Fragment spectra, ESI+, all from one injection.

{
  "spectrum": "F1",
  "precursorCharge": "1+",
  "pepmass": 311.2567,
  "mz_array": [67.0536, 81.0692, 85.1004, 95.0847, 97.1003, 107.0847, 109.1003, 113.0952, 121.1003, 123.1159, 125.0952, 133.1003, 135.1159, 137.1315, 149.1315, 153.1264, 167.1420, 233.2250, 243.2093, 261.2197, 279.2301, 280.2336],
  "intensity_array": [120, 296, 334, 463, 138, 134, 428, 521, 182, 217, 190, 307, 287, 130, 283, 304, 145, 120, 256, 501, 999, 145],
  "label": ["C5H7+", "C6H9+", "C6H13+", "C7H11+", "C7H13+", "C8H11+", "C8H13+", "C7H13O+ loss of C12H22O2", "C9H13+ loss of C10H22O3", "C9H15+ loss of C10H20O3", "C8H13O+ loss of C11H22O2", "C10H13+ loss of C9H22O3", "C10H15+ loss of C9H20O3", "C10H17+ loss of C9H18O3", "C11H17+ loss of C8H18O3", "C10H17O+ loss of C9H18O2", "C11H19O+ loss of C8H16O2", "C17H29+ loss of C2H6O3", "C18H27+ loss of CH8O3", "C18H29O+ loss of CH6O2", "C18H31O2+ loss of CH4O", ""]
}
Tentatively the lipid FA 18:2;O methyl ester (C19H34O3, [M+H]+). (p = 0.51). RT = 597 s

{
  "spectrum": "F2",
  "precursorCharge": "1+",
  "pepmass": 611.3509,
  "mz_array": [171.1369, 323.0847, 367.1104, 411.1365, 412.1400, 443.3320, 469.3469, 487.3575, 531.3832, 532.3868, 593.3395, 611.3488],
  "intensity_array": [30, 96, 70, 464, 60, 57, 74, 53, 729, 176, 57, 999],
  "label": ["C10H19O2+", "C10H21NaO8P+", "C12H25NaO9P+", "C14H29NaO10P+", "", "", "C25H50NaO6+ loss of C2H7O5P", "C25H52NaO7+ loss of C2H5O4P", "C27H56NaO8+ loss of HPO3", "", "C27H55NaO10P+ loss of H2O", "precursor"]
}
Ion formula probably C27H57NaO11P+. (p = 0.60). RT = 600 s.
Candidates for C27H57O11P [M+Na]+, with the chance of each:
- CCCCCCCCCCCCCOCCOCCOCCOCCOCCOCCOCCOP(=O)(O)O (in silico) 0.14
- none of these 0.86

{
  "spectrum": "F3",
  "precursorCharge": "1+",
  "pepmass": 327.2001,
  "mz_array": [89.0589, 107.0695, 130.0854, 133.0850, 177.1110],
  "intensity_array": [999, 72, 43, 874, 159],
  "label": ["C4H9O2+", "C4H11O3+", "", "C6H13O3+ loss of C8H18O5", ""]
}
[M+H]+ of C14H30O8; probably heptaethylene glycol, OCCOCCOCCOCCOCCOCCOCCO or a near isomer. (p = 0.81). RT = 536 s.
Candidates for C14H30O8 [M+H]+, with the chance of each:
- heptaethylene glycol, OCCOCCOCCOCCOCCOCCOCCO 0.43
- none of these 0.57

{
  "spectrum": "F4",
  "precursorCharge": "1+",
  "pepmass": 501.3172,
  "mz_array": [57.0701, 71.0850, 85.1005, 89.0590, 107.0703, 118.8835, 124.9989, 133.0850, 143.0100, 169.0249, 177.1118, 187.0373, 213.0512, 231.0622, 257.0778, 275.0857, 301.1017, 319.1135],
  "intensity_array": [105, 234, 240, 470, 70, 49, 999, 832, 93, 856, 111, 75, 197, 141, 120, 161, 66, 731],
  "label": ["C4H9+", "C5H11+", "C6H13+", "C4H9O2+", "C4H11O3+", "", "C2H6O4P+", "C6H13O3+", "C2H8O5P+", "C4H10O5P+", "", "", "C6H14O6P+", "", "", "", "C10H22O8P+", "C10H24O9P+ loss of C13H26"]
}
[M+H]+ of C23H49O9P; a weak lead is CCCCCCCCCCCCCOCCOCCOCCOCCOCCOP(=O)(O)O or something close to it. (p = 0.50). RT = 578 s.
Candidates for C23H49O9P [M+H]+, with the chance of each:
- CCCCCCCCCCCCCOCCOCCOCCOCCOCCOP(=O)(O)O 0.21
- none of these 0.79

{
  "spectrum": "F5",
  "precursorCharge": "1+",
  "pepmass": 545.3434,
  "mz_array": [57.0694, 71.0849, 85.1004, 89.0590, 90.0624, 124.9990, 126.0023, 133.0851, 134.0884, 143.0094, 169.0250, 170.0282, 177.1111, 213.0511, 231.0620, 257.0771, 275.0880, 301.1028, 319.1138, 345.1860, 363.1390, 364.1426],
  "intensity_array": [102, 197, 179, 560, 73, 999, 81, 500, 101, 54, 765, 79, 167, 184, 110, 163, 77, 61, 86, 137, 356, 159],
  "label": ["C4H9+", "C5H11+", "C6H13+", "C4H9O2+", "", "C2H6O4P+", "", "C6H13O3+", "", "C2H8O5P+", "C4H10O5P+", "", "", "C6H14O6P+", "C6H16O7P+", "C8H18O7P+", "C8H20O8P+", "C10H22O8P+", "C10H24O9P+", "", "C12H28O10P+ loss of C13H26", ""]
}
[M+H]+ of C25H53O10P; a weak lead is CCCCCCCCCCCCCOCCOCCOCCOCCOCCOCCOP(=O)(O)O or something close to it. (p = 0.50). RT = 592 s.
Candidates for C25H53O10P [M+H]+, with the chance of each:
- CCCCCCCCCCCCCOCCOCCOCCOCCOCCOCCOP(=O)(O)O 0.18
- CC(C)CCCCCCCCCCOCCOCCOCCOCCOCCOCCOP(=O)(O)O 0.08
- none of these 0.74

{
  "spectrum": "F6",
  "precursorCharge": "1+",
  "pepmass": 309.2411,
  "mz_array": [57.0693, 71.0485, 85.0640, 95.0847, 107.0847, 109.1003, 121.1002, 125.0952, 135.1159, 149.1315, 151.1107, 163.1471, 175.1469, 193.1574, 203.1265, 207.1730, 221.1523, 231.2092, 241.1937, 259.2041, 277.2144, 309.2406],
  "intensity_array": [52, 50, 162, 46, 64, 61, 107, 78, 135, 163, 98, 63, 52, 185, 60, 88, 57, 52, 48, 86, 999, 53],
  "label": ["C4H9+", "C4H7O+", "C5H9O+", "C7H11+", "C8H11+", "C8H13+", "C9H13+ loss of C10H20O3", "C8H13O+ loss of C11H20O2", "C10H15+ loss of C9H18O3", "C11H17+ loss of C8H16O3", "C10H15O+ loss of C9H18O2", "C12H19+ loss of C7H14O3", "C13H19+ loss of C6H14O3", "C13H21O+ loss of C6H12O2", "", "C14H23O+ loss of C5H10O2", "C14H21O2+ loss of C5H12O", "C17H27+ loss of C2H6O3", "C18H25+ loss of CH8O3", "C18H27O+ loss of CH6O2", "C18H29O2+ loss of CH4O", "precursor"]
}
Tentatively the lipid FA 18:3;O methyl ester (C19H32O3, [M+H]+). (p = 0.50). RT = 572 s

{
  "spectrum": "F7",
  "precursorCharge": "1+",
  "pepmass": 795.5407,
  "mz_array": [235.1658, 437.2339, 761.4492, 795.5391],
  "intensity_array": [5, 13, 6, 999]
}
Tentatively CC(O)COC(C)COC(C)COC(C)COC(C)COC(C)COC(C)COC(C)COC(C)COC(C)COC(C)COC(C)COC(C)CO (C39H80O14, [M+Na]+). Another ion of the same compound would help confirm this. (p = 0.66). RT = 561 s

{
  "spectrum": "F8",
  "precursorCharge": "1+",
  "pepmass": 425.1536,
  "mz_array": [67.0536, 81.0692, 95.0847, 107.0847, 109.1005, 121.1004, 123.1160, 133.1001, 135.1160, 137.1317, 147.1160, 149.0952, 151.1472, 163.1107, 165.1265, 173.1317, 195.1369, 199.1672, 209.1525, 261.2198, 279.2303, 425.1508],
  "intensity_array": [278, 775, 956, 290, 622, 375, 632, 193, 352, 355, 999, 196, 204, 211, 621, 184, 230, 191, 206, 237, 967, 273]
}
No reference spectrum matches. No formula scored well. Fragments with one fitting formula: 173.1317 C13H17+, 165.1265 C11H17O+, 163.1107 C11H15O+, 151.1472 C11H19+, 149.0952 C10H13O+, 147.1160 C11H15+, 137.1317 C10H17+, 135.1160 C10H15+, 133.1001 C10H13+, 123.1160 C9H15+, 121.1004 C9H13+, 109.1005 C8H13+, 107.0847 C8H11+, 95.0847 C7H11+, 81.0692 C6H9+, 67.0536 C5H7+. RT = 543 s

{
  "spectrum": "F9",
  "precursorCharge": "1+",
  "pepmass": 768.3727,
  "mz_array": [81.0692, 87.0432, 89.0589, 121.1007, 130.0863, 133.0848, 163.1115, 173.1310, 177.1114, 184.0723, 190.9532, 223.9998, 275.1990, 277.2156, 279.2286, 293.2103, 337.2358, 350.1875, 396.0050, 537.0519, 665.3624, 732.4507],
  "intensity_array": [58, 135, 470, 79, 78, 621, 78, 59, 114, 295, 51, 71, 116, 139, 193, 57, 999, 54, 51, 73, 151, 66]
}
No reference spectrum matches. No formula scored well. Fragments with one fitting formula: 173.1310 C13H17+, 133.0848 C6H13O3+, 121.1007 C9H13+, 89.0589 C4H9O2+, 87.0432 C4H7O2+, 81.0692 C6H9+. RT = 552 s

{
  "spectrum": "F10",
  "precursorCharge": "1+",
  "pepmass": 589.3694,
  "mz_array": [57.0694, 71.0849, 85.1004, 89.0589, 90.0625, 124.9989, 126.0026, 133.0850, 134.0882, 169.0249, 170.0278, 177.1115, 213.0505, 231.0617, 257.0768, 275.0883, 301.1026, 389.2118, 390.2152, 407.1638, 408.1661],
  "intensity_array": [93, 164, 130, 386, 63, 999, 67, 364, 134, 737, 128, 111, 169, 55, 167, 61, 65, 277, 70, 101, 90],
  "label": ["C4H9+", "C5H11+", "C6H13+", "C4H9O2+", "", "C2H6O4P+", "", "C6H13O3+", "", "C4H10O5P+", "", "", "C6H14O6P+", "C6H16O7P+", "C8H18O7P+", "", "C10H22O8P+", "", "", "C14H32O11P+ loss of C13H26", ""]
}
Ion C27H58O11P+, likely [M+H]+ of C27H57O11P; structure open. Class: Organic phosphoric acids and derivatives. (p = 0.78). RT = 594 s.
Candidates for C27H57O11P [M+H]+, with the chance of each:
- CCCCCCCCCCCCCOCCOCCOCCOCCOCCOCCOCCOP(=O)(O)O (in silico) 0.06
- CC(C)CCCCCCCCCCOCCOCCOCCOCCOCCOCCOCCOP(=O)(O)O (in silico) 0.04
- none of these 0.90

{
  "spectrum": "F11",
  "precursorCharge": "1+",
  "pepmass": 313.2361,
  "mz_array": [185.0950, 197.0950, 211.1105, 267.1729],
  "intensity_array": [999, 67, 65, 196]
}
Ion formula C18H33O4+; adduct and structure open. Another ion of the same compound would help confirm this. Much of the strong signal is not assigned to this ion. RT = 539 s

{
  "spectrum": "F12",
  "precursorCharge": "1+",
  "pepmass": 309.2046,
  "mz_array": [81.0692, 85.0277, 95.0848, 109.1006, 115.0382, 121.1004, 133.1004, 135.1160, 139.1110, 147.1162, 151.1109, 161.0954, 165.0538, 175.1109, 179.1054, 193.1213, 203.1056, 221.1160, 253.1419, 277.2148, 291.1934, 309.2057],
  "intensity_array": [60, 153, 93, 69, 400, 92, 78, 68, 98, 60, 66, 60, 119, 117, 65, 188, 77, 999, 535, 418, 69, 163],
  "label": ["C6H9+", "C4H5O2+", "C7H11+", "C8H13+", "C5H7O3+ loss of C13H22O", "C9H13+ loss of C9H16O4", "C10H13+ loss of C8H16O4", "C10H15+ loss of C8H14O4", "C9H15O+ loss of C9H14O3", "C11H15+ loss of C7H14O4", "C10H15O+ loss of C8H14O3", "C11H13O+ loss of C7H16O3", "C9H9O3+ loss of C9H20O", "C12H15O+ loss of C6H14O3", "C11H15O2+ loss of C7H14O2", "C12H17O2+ loss of C6H12O2", "", "C13H17O3+ loss of C5H12O", "C14H21O4+ loss of C4H8", "", "C18H27O3+ loss of H2O", "precursor"]
}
Ion formula probably C18H29O4+. A better scan would help confirm this. (p = 0.85). RT = 562 s

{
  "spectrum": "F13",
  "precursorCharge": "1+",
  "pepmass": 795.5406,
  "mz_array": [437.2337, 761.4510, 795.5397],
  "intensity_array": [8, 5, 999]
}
Tentatively CC(O)COC(C)COC(C)COC(C)COC(C)COC(C)COC(C)COC(C)COC(C)COC(C)COC(C)COC(C)COC(C)CO (C39H80O14, [M+Na]+). Another ion of the same compound would help confirm this. (p = 0.66). RT = 560 s

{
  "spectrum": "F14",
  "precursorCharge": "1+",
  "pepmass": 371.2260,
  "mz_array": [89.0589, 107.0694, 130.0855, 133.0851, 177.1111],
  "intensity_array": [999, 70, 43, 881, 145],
  "label": ["C4H9O2+", "C4H11O3+", "", "C6H13O3+", ""]
}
Tentatively Octaethylene glycol, OCCOCCOCCOCCOCCOCCOCCOCCO (C16H34O9, [M+H]+). (p = 0.57). RT = 555 s.
Candidates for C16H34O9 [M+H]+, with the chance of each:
- Octaethylene glycol, OCCOCCOCCOCCOCCOCCOCCOCCO 0.57
- none of these 0.43

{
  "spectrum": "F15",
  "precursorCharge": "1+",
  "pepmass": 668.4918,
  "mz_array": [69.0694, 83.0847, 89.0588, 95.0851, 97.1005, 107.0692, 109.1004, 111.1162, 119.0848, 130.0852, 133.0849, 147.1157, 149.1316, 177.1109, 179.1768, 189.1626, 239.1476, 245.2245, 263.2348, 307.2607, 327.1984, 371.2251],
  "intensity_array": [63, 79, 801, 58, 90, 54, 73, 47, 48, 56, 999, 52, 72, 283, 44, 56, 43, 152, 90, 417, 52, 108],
  "label": ["C5H9+", "C6H11+", "C4H9O2+", "C7H11+", "C7H13+", "C4H11O3+", "C8H13+", "C8H15+", "C9H11+", "", "C6H13O3+", "C11H15+", "C11H17+", "", "", "C14H21+", "C10H23O6+", "C18H29+", "C18H31O+", "C20H35O2+", "C14H31O8+", "C16H35O9+"]
}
Ion C34H70NO11+, likely [M+NH4]+ of C34H66O11; structure open. (p = 0.83). RT = 573 s

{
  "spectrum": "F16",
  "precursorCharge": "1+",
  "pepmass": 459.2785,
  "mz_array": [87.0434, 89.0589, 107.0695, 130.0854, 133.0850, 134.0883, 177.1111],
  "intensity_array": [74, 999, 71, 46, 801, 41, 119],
  "label": ["C4H7O2+", "C4H9O2+ from *CCOCCO", "C4H11O3+ from *OCCOCCO", "", "C6H13O3+ from *CCOCCOCCO", "", ""]
}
Likely decaethylene glycol, OCCOCCOCCOCCOCCOCCOCCOCCOCCOCCO (C20H42O11, [M+H]+). Class: Organooxygen compounds. (p = 0.72). RT = 550 s.
Candidates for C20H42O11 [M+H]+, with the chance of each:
- decaethylene glycol, OCCOCCOCCOCCOCCOCCOCCOCCOCCOCCO 0.72
- none of these 0.28

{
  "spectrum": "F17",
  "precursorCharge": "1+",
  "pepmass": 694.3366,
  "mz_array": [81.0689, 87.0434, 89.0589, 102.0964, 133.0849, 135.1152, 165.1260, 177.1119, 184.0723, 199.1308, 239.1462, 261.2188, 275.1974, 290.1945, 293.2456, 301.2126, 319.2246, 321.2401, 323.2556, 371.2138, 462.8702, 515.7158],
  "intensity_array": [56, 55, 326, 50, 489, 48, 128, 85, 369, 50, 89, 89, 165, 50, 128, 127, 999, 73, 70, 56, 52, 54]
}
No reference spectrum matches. No formula scored well. Fragments with one fitting formula: 165.1260 C11H17O+, 133.0849 C6H13O3+, 89.0589 C4H9O2+, 87.0434 C4H7O2+, 81.0689 C6H9+. RT = 594 s

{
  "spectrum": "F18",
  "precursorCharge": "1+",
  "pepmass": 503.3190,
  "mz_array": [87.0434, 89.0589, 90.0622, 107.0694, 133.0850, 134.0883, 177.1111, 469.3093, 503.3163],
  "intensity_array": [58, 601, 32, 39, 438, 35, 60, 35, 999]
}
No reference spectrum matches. Ranked ion formulas (unconfirmed): C26H47O9+, score 0.65. The first would be C26H46O9 as [M+H]+. Under C26H47O9+: fragments: 133.0850 C6H13O3+, 107.0694 C4H11O3+, 89.0589 C4H9O2+, 87.0434 C4H7O2+. RT = 548 s

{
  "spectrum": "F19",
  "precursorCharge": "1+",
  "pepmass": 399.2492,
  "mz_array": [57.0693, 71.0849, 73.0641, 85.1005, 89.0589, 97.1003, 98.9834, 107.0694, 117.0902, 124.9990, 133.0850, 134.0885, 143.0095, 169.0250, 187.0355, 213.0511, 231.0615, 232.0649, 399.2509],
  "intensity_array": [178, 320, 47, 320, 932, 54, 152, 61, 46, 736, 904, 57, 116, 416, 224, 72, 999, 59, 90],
  "label": ["C4H9+", "C5H11+", "C4H9O+", "C6H13+", "C4H9O2+", "C7H13+", "H4O4P+", "C4H11O3+", "C6H13O2+", "C2H6O4P+", "C6H13O3+", "", "C2H8O5P+", "C4H10O5P+", "C4H12O6P+", "C6H14O6P+ loss of C12H26O", "C6H16O7P+ loss of C12H24", "", "precursor"]
}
[M+H]+ of C18H39O7P; a weak lead is 2-[2-(2-dodecoxyethoxy)ethoxy]ethyl dihydrogen phosphate, CCCCCCCCCCCCOCCOCCOCCOP(=O)(O)O or something close to it. (p = 0.51). RT = 568 s.
Candidates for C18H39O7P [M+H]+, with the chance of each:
- 2-[2-(2-dodecoxyethoxy)ethoxy]ethyl dihydrogen phosphate, CCCCCCCCCCCCOCCOCCOCCOP(=O)(O)O 0.39
- none of these 0.61

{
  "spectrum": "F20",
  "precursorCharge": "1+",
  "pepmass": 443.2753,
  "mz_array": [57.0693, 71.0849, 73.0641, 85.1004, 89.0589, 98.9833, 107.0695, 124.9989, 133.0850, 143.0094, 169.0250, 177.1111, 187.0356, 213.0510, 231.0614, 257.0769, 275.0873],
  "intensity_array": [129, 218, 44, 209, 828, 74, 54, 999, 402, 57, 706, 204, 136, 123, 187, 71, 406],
  "label": ["C4H9+", "C5H11+", "C4H9O+", "C6H13+", "C4H9O2+", "H4O4P+", "C4H11O3+", "C2H6O4P+", "C6H13O3+", "C2H8O5P+", "C4H10O5P+", "", "C4H12O6P+", "C6H14O6P+", "C6H16O7P+", "C8H18O7P+ loss of C12H26O", "C8H20O8P+ loss of C12H24"]
}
[M+H]+ of C20H43O8P; a weak lead is CCCCCCCCCCCCOCCOCCOCCOCCOP(=O)(O)O or something close to it. Class: Organic phosphoric acids and derivatives. (p = 0.65). RT = 577 s.
Candidates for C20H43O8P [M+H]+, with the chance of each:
- CCCCCCCCCCCCOCCOCCOCCOCCOP(=O)(O)O 0.65
- none of these 0.35

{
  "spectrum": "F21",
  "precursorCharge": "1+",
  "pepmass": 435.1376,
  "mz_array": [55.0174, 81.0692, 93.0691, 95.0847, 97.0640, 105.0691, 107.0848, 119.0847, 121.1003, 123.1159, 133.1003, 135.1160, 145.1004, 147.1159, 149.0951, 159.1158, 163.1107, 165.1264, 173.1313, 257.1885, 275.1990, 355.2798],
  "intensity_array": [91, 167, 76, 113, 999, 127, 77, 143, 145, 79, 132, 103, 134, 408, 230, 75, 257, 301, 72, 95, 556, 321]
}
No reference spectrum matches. Ranked ion formulas (unconfirmed): C20H28BrN4O2+, score 0.39. Fragments with one fitting formula: 173.1313 C13H17+, 165.1264 C11H17O+, 163.1107 C11H15O+, 159.1158 C12H15+, 149.0951 C10H13O+, 147.1159 C11H15+, 145.1004 C11H13+, 135.1160 C10H15+, 133.1003 C10H13+, 123.1159 C9H15+, 121.1003 C9H13+, 119.0847 C9H11+, 107.0848 C8H11+, 105.0691 C8H9+, 97.0640 C6H9O+, 95.0847 C7H11+, 93.0691 C7H9+, 81.0692 C6H9+, 55.0174 C3H3O+. RT = 580 s

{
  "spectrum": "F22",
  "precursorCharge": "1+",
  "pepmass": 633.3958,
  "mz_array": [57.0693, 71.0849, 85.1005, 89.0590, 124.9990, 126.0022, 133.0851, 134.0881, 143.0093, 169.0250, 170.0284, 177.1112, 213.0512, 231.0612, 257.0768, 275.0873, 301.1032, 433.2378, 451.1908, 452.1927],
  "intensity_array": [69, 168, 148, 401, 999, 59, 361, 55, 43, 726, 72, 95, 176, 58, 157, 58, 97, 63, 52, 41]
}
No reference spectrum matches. Ranked ion formulas (unconfirmed): C34H58NaO9+, score 0.17. Fragments with one fitting formula: 133.0851 C6H13O3+, 89.0590 C4H9O2+, 85.1005 C6H13+, 71.0849 C5H11+, 57.0693 C4H9+. RT = 594 s

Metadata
Source given for the study: environmental samples
Mass spectrometer: LTQ Orbitrap Elite
Material: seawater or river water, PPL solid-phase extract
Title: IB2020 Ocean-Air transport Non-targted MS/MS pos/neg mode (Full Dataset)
